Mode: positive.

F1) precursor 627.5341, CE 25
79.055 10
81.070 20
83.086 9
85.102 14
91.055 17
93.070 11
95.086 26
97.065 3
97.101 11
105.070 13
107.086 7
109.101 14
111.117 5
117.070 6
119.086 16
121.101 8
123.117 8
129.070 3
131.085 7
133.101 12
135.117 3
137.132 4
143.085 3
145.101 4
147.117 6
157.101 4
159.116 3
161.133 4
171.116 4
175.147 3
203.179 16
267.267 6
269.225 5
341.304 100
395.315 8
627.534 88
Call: Ion formula C41H71O4+; adduct and structure open. Likely class: Glycerolipids. Retention time: 8.8 min.
Peak assignments: 627.534 C41H71O4+ (precursor) | 395.315 C24H43O4+ | 203.179 C15H23+ | 157.101 C12H13+ | 147.117 C11H15+ | 145.101 C11H13+ | 137.132 C10H17+ | 133.101 C10H13+ | 131.085 C10H11+ | 123.117 C9H15+ | 121.101 C9H13+ | 119.086 C9H11+ | 117.070 C9H9+ | 111.117 C8H15+ | 109.101 C8H13+ | 107.086 C8H11+ | 105.070 C8H9+ | 97.101 C7H13+ | 95.086 C7H11+ | 93.070 C7H9+ | 91.055 C7H7+ | 85.102 C6H13+ | 83.086 C6H11+ | 81.070 C6H9+ | 79.055 C6H7+

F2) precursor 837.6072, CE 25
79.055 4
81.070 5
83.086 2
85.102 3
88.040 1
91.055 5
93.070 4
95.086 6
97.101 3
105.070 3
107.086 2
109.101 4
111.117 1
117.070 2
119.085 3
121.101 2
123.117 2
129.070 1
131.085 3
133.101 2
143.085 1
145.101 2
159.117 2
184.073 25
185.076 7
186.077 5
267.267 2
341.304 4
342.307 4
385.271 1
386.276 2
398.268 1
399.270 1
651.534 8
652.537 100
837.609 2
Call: Tentative composition C47H86N2O8P+. Another ion of the same compound would help confirm this. The spectrum may be mixed. Retention time: 8.9 min.
Peak assignments: 837.609 C47H86N2O8P+ (precursor) | 184.073 C5H15NO4P+ | 95.086 C7H11+ | 91.055 C7H7+ | 81.070 C6H9+

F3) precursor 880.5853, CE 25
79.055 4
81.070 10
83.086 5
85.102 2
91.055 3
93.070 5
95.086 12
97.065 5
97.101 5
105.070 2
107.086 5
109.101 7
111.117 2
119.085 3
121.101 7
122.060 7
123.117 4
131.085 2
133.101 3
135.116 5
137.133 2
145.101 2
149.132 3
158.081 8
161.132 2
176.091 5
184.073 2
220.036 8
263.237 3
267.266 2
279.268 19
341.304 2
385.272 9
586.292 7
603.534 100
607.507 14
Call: Tentatively the lipid PC 42:8 (C50H84NO8P, [M+Na]+). Another ion of the same compound would help confirm this. Retention time: 8.9 min.
Peak assignments: 176.091 C7H14NO4+ | 158.081 C7H12NO3+ | 135.116 C10H15+ | 122.060 C7H8NO+ | 121.101 C9H13+ | 109.101 C8H13+ | 107.086 C8H11+ | 97.101 C7H13+ | 97.065 C6H9O+ | 95.086 C7H11+ | 93.070 C7H9+ | 83.086 C6H11+ | 81.070 C6H9+ | 79.055 C6H7+

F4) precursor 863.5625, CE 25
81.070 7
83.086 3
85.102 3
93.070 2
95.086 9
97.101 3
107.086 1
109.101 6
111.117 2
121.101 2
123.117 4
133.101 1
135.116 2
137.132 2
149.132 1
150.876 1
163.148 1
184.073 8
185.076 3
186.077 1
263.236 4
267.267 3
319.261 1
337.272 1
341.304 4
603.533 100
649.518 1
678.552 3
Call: Tentatively the lipid PI 36:2 (C45H83O13P, [M+H]+). Retention time: 8.9 min.
Peak assignments: 603.533 C39H71O4+ | 109.101 C8H13+ | 95.086 C7H11+ | 81.070 C6H9+

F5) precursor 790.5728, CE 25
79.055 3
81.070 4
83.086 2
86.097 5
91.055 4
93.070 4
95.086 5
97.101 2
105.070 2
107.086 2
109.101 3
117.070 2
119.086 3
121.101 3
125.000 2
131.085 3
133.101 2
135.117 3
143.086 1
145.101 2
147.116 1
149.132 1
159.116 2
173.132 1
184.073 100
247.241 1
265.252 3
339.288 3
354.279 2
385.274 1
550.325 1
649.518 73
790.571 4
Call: Probably PC O-38:7, C46H80NO7P, as [M+H]+. A better scan would help confirm this. The spectrum may be mixed. Retention time: 8.9 min.
Peak assignments: 790.571 C46H81NO7P+ (precursor) | 184.073 C5H15NO4P+ | 95.086 C7H11+ | 86.097 C5H12N+ | 81.070 C6H9+

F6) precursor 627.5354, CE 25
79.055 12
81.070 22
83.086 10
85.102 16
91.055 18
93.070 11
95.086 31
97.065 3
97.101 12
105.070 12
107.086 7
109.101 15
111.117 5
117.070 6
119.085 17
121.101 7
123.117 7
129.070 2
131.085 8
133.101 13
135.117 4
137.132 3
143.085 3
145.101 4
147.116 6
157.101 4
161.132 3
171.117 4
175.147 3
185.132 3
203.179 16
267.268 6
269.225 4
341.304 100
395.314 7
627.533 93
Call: Ion formula C41H71O4+; adduct and structure open. Retention time: 8.9 min.
Peak assignments: 627.533 C41H71O4+ (precursor) | 267.268 C18H35O+ | 203.179 C15H23+ | 171.117 C13H15+ | 147.116 C11H15+ | 133.101 C10H13+ | 131.085 C10H11+ | 123.117 C9H15+ | 121.101 C9H13+ | 119.085 C9H11+ | 117.070 C9H9+ | 111.117 C8H15+ | 109.101 C8H13+ | 107.086 C8H11+ | 105.070 C8H9+ | 97.101 C7H13+ | 95.086 C7H11+ | 93.070 C7H9+ | 91.055 C7H7+ | 85.102 C6H13+ | 83.086 C6H11+ | 81.070 C6H9+ | 79.055 C6H7+

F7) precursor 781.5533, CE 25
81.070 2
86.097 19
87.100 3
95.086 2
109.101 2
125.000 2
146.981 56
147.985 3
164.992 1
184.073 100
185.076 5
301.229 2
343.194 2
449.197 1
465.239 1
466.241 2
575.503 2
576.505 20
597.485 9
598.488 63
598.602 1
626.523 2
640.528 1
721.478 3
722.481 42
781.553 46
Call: [M+H]+ of PC 36:5, C44H78NO8P. What was isolated is the M+1 isotope of that ion. Retention time: 8.9 min.

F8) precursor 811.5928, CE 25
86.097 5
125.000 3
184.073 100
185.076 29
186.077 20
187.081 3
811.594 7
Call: Tentative composition C45H84N2O8P+. Another ion of the same compound would help confirm this. Retention time: 8.9 min.
Peak assignments: 811.594 C45H84N2O8P+ (precursor) | 186.077 C8H12NO4+ | 184.073 C5H15NO4P+ | 86.097 C5H12N+

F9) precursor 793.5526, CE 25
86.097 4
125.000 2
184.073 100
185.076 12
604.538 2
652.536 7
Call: Tentative composition C45H79NO8P+. What was isolated is the M+1 isotope of that ion. The spectrum may be mixed. Retention time: 9.0 min.

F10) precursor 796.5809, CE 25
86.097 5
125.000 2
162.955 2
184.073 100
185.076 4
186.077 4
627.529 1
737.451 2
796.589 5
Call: Tentative composition C45H83NO8P+. Retention time: 9.0 min.
Peak assignments: 796.589 C45H83NO8P+ (precursor) | 184.073 C5H15NO4P+ | 86.097 C5H12N+

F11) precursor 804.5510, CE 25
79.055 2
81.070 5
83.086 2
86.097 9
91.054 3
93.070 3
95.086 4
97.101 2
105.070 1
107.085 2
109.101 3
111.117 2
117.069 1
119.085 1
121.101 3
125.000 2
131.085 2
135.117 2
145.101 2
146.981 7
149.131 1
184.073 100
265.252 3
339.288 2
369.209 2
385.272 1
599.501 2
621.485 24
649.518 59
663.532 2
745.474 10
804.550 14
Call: Ion formula C44H80NNaO8P+; adduct and structure open. A better scan would help confirm this. Retention time: 9.0 min.
Peak assignments: 804.550 C44H80NNaO8P+ (precursor) | 146.981 C2H5NaO4P+ | 95.086 C7H11+ | 86.097 C5H12N+ | 81.070 C6H9+

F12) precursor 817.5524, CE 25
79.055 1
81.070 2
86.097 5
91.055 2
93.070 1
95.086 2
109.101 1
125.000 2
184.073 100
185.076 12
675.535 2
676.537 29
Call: Tentative composition C47H79NO8P+. What was isolated is the M+1 isotope of that ion. The spectrum may be mixed. Retention time: 9.0 min.

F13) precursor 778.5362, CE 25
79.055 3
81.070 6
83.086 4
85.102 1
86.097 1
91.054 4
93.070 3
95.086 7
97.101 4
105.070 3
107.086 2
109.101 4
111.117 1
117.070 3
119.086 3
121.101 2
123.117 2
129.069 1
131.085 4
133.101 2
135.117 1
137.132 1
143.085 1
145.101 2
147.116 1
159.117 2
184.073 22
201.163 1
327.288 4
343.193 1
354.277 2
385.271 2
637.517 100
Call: Ion formula C44H77NO8P+; adduct and structure open. Retention time: 9.0 min.

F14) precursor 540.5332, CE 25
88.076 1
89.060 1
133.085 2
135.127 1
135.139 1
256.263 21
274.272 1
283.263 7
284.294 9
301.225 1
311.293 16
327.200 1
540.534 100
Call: Ion formula C34H70NO3+; adduct and structure open. Retention time: 9.0 min.

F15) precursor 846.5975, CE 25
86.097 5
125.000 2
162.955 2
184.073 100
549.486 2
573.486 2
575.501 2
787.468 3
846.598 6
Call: Tentative composition C49H85NO8P+. Retention time: 9.1 min.
Peak assignments: 846.598 C49H85NO8P+ (precursor) | 184.073 C5H15NO4P+ | 86.097 C5H12N+

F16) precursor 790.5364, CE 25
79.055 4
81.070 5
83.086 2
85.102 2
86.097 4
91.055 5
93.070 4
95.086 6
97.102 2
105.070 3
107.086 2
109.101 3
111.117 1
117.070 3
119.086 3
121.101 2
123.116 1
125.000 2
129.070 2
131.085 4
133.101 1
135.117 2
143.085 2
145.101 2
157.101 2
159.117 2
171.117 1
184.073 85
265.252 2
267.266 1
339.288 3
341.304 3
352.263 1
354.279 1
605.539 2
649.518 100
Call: Ion formula C45H77NO8P+; adduct and structure open. Retention time: 9.1 min.

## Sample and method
Species: Mus musculus
Acquired on: Thermo Q Exactive Plus Orbitrap
Genotype: wild type
Material: liver
Treatment: 24 h fasting then N-acetylcysteine
Method: positive mode, reversed phase C18
Time: 3 h NAC
Run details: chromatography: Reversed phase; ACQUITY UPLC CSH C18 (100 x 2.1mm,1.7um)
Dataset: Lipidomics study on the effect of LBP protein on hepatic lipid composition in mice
